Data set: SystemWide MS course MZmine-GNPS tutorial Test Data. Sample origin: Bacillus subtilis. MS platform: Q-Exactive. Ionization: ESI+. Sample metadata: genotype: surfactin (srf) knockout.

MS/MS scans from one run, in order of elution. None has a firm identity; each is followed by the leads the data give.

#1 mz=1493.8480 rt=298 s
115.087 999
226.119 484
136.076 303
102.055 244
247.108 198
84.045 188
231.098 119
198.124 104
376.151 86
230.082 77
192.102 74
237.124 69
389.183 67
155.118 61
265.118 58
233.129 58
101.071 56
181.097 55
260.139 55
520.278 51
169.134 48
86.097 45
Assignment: Ion formula probably C74H117N12O20+. This ion alone may not settle the call. Estimated probability 0.84.
Peak formulas, by exact mass: 265.118: C13H17N2O4+ | 260.139: C14H18N3O2+ | 247.108: C13H15N2O3+ | 237.124: C12H17N2O3+ | 233.129: C13H17N2O2+ | 231.098: C9H15N2O5+ | 230.082: C13H12NO3+ | 226.119: C10H16N3O3+ | 198.124: C9H16N3O2+ | 192.102: C11H14NO2+ | 181.097: C9H13N2O2+ | 169.134: C9H17N2O+ | 155.118: C8H15N2O+ | 136.076: C8H10NO+ | 115.087: C5H11N2O+ | 102.055: C4H8NO2+ | 101.071: C4H9N2O+ | 86.097: C5H12N+ | 84.045: C4H6NO+

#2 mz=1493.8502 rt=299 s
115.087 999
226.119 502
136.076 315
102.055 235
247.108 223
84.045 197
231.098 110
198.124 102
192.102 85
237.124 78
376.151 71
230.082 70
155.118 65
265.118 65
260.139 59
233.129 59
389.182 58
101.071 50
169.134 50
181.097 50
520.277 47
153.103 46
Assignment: Ion formula probably C74H117N12O20+. This ion alone may not settle the call. Estimated probability 0.75.
Peak formulas, by exact mass: 265.118: C13H17N2O4+ | 260.139: C14H18N3O2+ | 247.108: C13H15N2O3+ | 237.124: C12H17N2O3+ | 233.129: C13H17N2O2+ | 231.098: C9H15N2O5+ | 230.082: C13H12NO3+ | 226.119: C10H16N3O3+ | 198.124: C9H16N3O2+ | 192.102: C11H14NO2+ | 181.097: C9H13N2O2+ | 169.134: C9H17N2O+ | 155.118: C8H15N2O+ | 153.103: C8H13N2O+ | 136.076: C8H10NO+ | 115.087: C5H11N2O+ | 102.055: C4H8NO2+ | 101.071: C4H9N2O+ | 84.045: C4H6NO+

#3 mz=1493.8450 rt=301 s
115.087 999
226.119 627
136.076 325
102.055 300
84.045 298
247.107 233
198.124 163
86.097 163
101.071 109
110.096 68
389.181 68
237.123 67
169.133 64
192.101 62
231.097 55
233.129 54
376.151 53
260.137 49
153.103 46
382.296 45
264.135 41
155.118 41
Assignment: Ion formula probably C74H117N12O20+. This ion alone may not settle the call. Estimated probability 0.82.
Peak formulas, by exact mass: 264.135: C13H18N3O3+ | 260.137: C10H14N9+ | 247.107: C13H15N2O3+ | 237.123: C12H17N2O3+ | 233.129: C13H17N2O2+ | 231.097: C9H15N2O5+ | 226.119: C10H16N3O3+ | 198.124: C9H16N3O2+ | 192.101: C11H14NO2+ | 169.133: C9H17N2O+ | 155.118: C8H15N2O+ | 153.103: C8H13N2O+ | 136.076: C8H10NO+ | 115.087: C5H11N2O+ | 110.096: C7H12N+ | 102.055: C4H8NO2+ | 101.071: C4H9N2O+ | 86.097: C5H12N+ | 84.045: C4H6NO+

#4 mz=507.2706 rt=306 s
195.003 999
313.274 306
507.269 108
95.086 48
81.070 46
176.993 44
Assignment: Likely the lipid LPG 16:0 (C22H45O9P, [M+Na]+). Estimated probability 0.89.
Peak formulas, by exact mass: 507.269: C22H45NaO9P+ (precursor) | 313.274: C19H37O3+ (C3H8NaO6P lost) | 195.003: C3H9NaO6P+ | 176.993: C3H7NaO5P+ | 95.086: C7H11+ | 81.070: C6H9+

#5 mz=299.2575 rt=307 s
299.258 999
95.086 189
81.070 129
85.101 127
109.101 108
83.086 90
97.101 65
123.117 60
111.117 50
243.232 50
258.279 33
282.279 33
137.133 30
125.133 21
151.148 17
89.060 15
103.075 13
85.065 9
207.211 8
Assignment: A weak lead: MG 15:0, C18H36O4, [M+H-H2O]+. Estimated probability 0.62.
Peak formulas, by exact mass: 299.258: C18H35O3+ (precursor) | 243.232: C15H31O2+ (C3H4O lost) | 207.211: C15H27+ (C3H8O3 lost) | 151.148: C11H19+ (C7H16O3 lost) | 137.133: C10H17+ (C8H18O3 lost) | 125.133: C9H17+ (C9H18O3 lost) | 123.117: C9H15+ (C9H20O3 lost) | 111.117: C8H15+ (C10H20O3 lost) | 109.101: C8H13+ (C10H22O3 lost) | 103.075: C5H11O2+ (C13H24O lost) | 97.101: C7H13+ | 95.086: C7H11+ | 85.101: C6H13+ | 85.065: C5H9O+ | 83.086: C6H11+ | 81.070: C6H9+

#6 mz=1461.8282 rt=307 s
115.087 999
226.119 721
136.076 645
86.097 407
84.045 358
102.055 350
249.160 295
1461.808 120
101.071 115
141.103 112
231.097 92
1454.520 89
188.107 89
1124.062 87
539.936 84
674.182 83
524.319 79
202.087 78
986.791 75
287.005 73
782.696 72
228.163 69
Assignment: Tentatively CCC(C)C1NC(=O)C(Cc2ccc(O)cc2)NC(=O)C(CCC(N)=O)NC(=O)C2CCCN2C(=O)C(C(C)C)NC(=O)C(CCC(=O)O)NC(=O)C(C(C)O)NC(=O)C(NC(=O)C(CCCN)NC(=O)C(CCC(=O)O)NC(=O)CCCCCCCCCCCC(C)C)Cc2ccc(cc2)OC1=O or a related isomer (C73H112N12O19, [M+H]+). Likely class: Peptidomimetics. Estimated probability 0.51.
Peak formulas, by exact mass: 1461.808: C73H113N12O19+ (precursor) | 249.160: C14H21N2O2+ | 231.097: C9H15N2O5+ | 226.119: C10H16N3O3+ | 202.087: C12H12NO2+ | 188.107: C12H14NO+ | 141.103: C7H13N2O+ | 136.076: C8H10NO+ | 115.087: C5H11N2O+ | 102.055: C4H8NO2+ | 101.071: C4H9N2O+ | 86.097: C5H12N+ | 84.045: C4H6NO+

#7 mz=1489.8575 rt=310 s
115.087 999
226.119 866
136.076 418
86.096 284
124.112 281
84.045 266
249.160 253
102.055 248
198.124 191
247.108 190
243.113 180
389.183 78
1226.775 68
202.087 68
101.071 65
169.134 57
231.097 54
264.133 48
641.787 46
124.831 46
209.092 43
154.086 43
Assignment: Tentatively SNA-60-367-23, CCC(C)C1NC(=O)C(Cc2ccc(O)cc2)NC(=O)C(CCC(N)=O)NC(=O)C2CCCN2C(=O)C(C(C)C)NC(=O)C(CCC(=O)O)NC(=O)C(C(C)O)NC(=O)C(NC(=O)C(CCCN)NC(=O)C(CCC(=O)O)NC(=O)CCCCCCCCCCCCCC(C)C)Cc2ccc(cc2)OC1=O or a related isomer (C75H116N12O19, [M+H]+). Likely class: Peptidomimetics. Estimated probability 0.52.
Peak formulas, by exact mass: 249.160: C14H21N2O2+ | 247.108: C13H15N2O3+ | 243.113: C14H15N2O2+ | 231.097: C9H15N2O5+ | 226.119: C10H16N3O3+ | 209.092: C10H13N2O3+ | 202.087: C12H12NO2+ | 198.124: C9H16N3O2+ | 169.134: C9H17N2O+ | 154.086: C8H12NO2+ | 136.076: C8H10NO+ | 124.112: C8H14N+ | 115.087: C5H11N2O+ | 102.055: C4H8NO2+ | 101.071: C4H9N2O+ | 86.096: C5H12N+ | 84.045: C4H6NO+
Ranked candidates for C75H116N12O19 [M+H]+: SNA-60-367-23, CCC(C)C1NC(=O)C(Cc2ccc(O)cc2)NC(=O)C(CCC(N)=O)NC(=O)C2CCCN2C(=O)C(C(C)C)NC(=O)C(CCC(=O)O)NC(=O)C(C(C)O)NC(=O)C(NC(=O)C(CCCN)NC(=O)C(CCC(=O)O)NC(=O)CCCCCCCCCCCCCC(C)C)Cc2ccc(cc2)OC1=O: 0.16 | SNA-60-367-21, CCC(C)CCCCCCCCCCCCC(=O)NC(CCC(=O)O)C(=O)NC(CCCN)C(=O)NC1Cc2ccc(cc2)OC(=O)C(C(C)CC)NC(=O)C(Cc2ccc(O)cc2)NC(=O)C(CCC(N)=O)NC(=O)C2CCCN2C(=O)C(C(C)C)NC(=O)C(CCC(=O)O)NC(=O)C(C(C)O)NC1=O: 0.07 | not listed: 0.77

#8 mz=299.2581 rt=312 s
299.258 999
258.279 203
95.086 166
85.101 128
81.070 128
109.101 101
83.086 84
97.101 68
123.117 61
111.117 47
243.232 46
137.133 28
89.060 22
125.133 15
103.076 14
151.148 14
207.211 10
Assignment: Ion formula C18H35O3+; adduct and structure open. Estimated probability 1.00.
Peak formulas, by exact mass: 299.258: C18H35O3+ (precursor) | 243.232: C15H31O2+ (C3H4O lost) | 207.211: C15H27+ (C3H8O3 lost) | 151.148: C11H19+ (C7H16O3 lost) | 137.133: C10H17+ (C8H18O3 lost) | 125.133: C9H17+ (C9H18O3 lost) | 123.117: C9H15+ (C9H20O3 lost) | 111.117: C8H15+ (C10H20O3 lost) | 109.101: C8H13+ (C10H22O3 lost) | 103.076: C5H11O2+ (C13H24O lost) | 97.101: C7H13+ | 95.086: C7H11+ | 85.101: C6H13+ | 83.086: C6H11+ | 81.070: C6H9+
Ranked candidates for C18H34O3 [M+H]+: FA 18:1+1O, CCCCCCCCC1OC1CCCCCCCC(=O)O: 0.07 | not listed: 0.93

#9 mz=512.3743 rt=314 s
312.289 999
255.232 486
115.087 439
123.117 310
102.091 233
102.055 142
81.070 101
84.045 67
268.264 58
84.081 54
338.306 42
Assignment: Ion formula probably C32H50NO4+. Estimated probability 0.60.
Peak formulas, by exact mass: 338.306: C21H40NO2+ (C11H10O2 lost) | 312.289: C19H38NO2+ | 268.264: C17H34NO+ | 255.232: C16H31O2+ | 123.117: C9H15+ | 102.091: C5H12NO+ | 102.055: C4H8NO2+ | 84.081: C5H10N+ | 84.045: C4H6NO+ | 81.070: C6H9+
Ranked candidates for C32H49NO4 [M+H]+: CC(=O)OC1CCC2(C)C(CCC3(C)C2C(=O)C=C2C4C(C)C(C)CCC4(C)CCC23C)C1(C)C(N)=O: 0.11 | not listed: 0.89

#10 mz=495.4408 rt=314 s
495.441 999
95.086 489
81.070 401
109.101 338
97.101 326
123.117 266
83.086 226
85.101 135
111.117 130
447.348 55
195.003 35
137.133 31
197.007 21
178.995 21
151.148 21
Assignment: Ion formula probably C31H59O4+. Estimated probability 0.80.
Peak formulas, by exact mass: 495.441: C31H59O4+ (precursor) | 151.148: C11H19+ | 137.133: C10H17+ | 123.117: C9H15+ | 111.117: C8H15+ | 109.101: C8H13+ | 97.101: C7H13+ | 95.086: C7H11+ | 85.101: C6H13+ | 83.086: C6H11+ | 81.070: C6H9+

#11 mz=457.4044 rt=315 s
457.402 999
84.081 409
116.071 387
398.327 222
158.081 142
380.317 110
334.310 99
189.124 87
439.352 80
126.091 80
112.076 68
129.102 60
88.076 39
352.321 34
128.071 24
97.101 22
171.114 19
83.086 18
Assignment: Fragments with one fitting formula: 158.081 C7H12NO3+, 116.071 C5H10NO2+, 112.076 C6H10NO+, 97.101 C7H13+, 88.076 C4H10NO+, 84.081 C5H10N+. Commonly read as 84.081 (lysine or pipecolate immonium), though other structures fit.

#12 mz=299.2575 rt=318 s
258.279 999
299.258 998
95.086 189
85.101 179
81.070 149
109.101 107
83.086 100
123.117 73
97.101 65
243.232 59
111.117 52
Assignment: Ion formula C18H35O3+; adduct and structure open.

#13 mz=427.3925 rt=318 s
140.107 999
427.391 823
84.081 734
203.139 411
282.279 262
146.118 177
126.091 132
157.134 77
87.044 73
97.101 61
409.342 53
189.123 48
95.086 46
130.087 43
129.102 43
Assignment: Fragments with one fitting formula: 157.134 C8H17N2O+, 140.107 C8H14NO+, 97.101 C7H13+, 87.044 C4H7O2+, 84.081 C5H10N+. Commonly read as 84.081 (lysine or pipecolate immonium), though other structures fit.

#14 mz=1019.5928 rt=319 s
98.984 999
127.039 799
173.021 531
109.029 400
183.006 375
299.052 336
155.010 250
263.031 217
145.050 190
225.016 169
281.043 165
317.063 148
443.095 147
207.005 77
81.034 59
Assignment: Fragments with one fitting formula: 109.029 C6H5O2+, 81.034 C5H5O+.

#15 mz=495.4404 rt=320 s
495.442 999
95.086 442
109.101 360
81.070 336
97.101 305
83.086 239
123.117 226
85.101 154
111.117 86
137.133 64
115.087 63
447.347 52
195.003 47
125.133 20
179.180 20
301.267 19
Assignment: Ion formula probably C31H59O4+. Estimated probability 0.80.
Peak formulas, by exact mass: 495.442: C31H59O4+ (precursor) | 179.180: C13H23+ | 137.133: C10H17+ | 125.133: C9H17+ | 123.117: C9H15+ | 111.117: C8H15+ | 109.101: C8H13+ | 97.101: C7H13+ | 95.086: C7H11+ | 85.101: C6H13+ | 83.086: C6H11+ | 81.070: C6H9+

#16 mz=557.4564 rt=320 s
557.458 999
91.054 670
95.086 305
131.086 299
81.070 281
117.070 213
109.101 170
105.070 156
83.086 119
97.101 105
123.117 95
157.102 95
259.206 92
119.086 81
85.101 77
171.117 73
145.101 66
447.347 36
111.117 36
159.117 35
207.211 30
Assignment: Ion formula probably C34H62NaO4+. This ion alone may not settle the call. Estimated probability 0.68.
Peak formulas, by exact mass: 557.458: C34H62NaO4+ (precursor) | 259.206: C18H27O+ | 207.211: C15H27+ | 171.117: C13H15+ | 159.117: C12H15+ | 157.102: C12H13+ | 145.101: C11H13+ | 131.086: C10H11+ | 123.117: C9H15+ | 119.086: C9H11+ | 117.070: C9H9+ | 111.117: C8H15+ | 109.101: C8H13+ | 105.070: C8H9+ | 97.101: C7H13+ | 95.086: C7H11+ | 91.054: C7H7+ | 85.101: C6H13+ | 83.086: C6H11+ | 81.070: C6H9+

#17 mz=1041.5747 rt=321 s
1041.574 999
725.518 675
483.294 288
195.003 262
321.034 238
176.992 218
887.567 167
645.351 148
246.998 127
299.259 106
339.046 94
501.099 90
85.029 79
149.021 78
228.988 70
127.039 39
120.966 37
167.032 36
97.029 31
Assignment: Fragments with one fitting formula: 127.039 C6H7O3+, 85.029 C4H5O2+.

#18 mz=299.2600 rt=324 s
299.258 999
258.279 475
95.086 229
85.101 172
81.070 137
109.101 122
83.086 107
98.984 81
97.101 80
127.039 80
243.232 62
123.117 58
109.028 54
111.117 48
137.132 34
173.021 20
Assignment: Ion formula C18H35O3+; adduct and structure open. Estimated probability 1.00.
Peak formulas, by exact mass: 299.258: C18H35O3+ (precursor) | 243.232: C15H31O2+ (C3H4O lost) | 137.132: C10H17+ (C8H18O3 lost) | 123.117: C9H15+ (C9H20O3 lost) | 111.117: C8H15+ (C10H20O3 lost) | 109.101: C8H13+ (C10H22O3 lost) | 97.101: C7H13+ | 95.086: C7H11+ | 85.101: C6H13+ | 83.086: C6H11+ | 81.070: C6H9+
Ranked candidates for C18H34O3 [M+H]+: FA 18:1+1O, CCCCCCCCC1OC1CCCCCCCC(=O)O: 0.07 | not listed: 0.93

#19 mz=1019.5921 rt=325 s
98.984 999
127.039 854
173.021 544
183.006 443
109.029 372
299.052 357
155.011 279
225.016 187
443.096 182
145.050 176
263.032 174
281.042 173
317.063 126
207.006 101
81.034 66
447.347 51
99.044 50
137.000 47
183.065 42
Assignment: Fragments with one fitting formula: 127.039 C6H7O3+, 109.029 C6H5O2+, 99.044 C5H7O2+, 81.034 C5H5O+.

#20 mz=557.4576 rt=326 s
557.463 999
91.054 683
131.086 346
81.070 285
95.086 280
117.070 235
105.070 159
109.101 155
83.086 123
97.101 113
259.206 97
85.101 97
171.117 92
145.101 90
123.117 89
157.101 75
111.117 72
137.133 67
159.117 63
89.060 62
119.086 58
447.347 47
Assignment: Candidate ion formulas, none certain: C36H61O4+ 0.86. If C36H61O4+: assigned ions: 447.347 C28H47O4+, 259.206 C18H27O+, 171.117 C13H15+, 159.117 C12H15+, 157.101 C12H13+, 145.101 C11H13+, 137.133 C10H17+, 131.086 C10H11+, 123.117 C9H15+, 119.086 C9H11+, 117.070 C9H9+, 111.117 C8H15+, 109.101 C8H13+, 105.070 C8H9+, 97.101 C7H13+, 95.086 C7H11+, 91.054 C7H7+, 85.101 C6H13+, 83.086 C6H11+, 81.070 C6H9+.

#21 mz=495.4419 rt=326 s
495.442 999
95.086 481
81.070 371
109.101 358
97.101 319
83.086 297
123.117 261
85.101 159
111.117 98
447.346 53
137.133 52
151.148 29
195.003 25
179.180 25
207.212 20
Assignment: Ion formula probably C31H59O4+. Estimated probability 0.80.
Peak formulas, by exact mass: 495.442: C31H59O4+ (precursor) | 207.212: C15H27+ | 179.180: C13H23+ | 151.148: C11H19+ | 137.133: C10H17+ | 123.117: C9H15+ | 111.117: C8H15+ | 109.101: C8H13+ | 97.101: C7H13+ | 95.086: C7H11+ | 85.101: C6H13+ | 83.086: C6H11+ | 81.070: C6H9+

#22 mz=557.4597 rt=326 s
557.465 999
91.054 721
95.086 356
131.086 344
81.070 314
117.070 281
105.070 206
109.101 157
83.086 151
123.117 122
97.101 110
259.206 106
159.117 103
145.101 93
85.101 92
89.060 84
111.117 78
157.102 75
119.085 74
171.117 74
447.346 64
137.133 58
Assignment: Candidate ion formulas, none certain: C36H61O4+ 0.38; C33H65O4S+ 0.26. Fragments with one fitting formula: 171.117 C13H15+, 159.117 C12H15+, 157.102 C12H13+, 145.101 C11H13+, 137.133 C10H17+, 131.086 C10H11+, 123.117 C9H15+, 119.085 C9H11+, 117.070 C9H9+, 111.117 C8H15+, 109.101 C8H13+, 105.070 C8H9+, 97.101 C7H13+, 95.086 C7H11+, 91.054 C7H7+, 89.060 C4H9O2+, 85.101 C6H13+, 83.086 C6H11+, 81.070 C6H9+. Commonly read as 91.054 (benzyl or tropylium), though other structures fit.
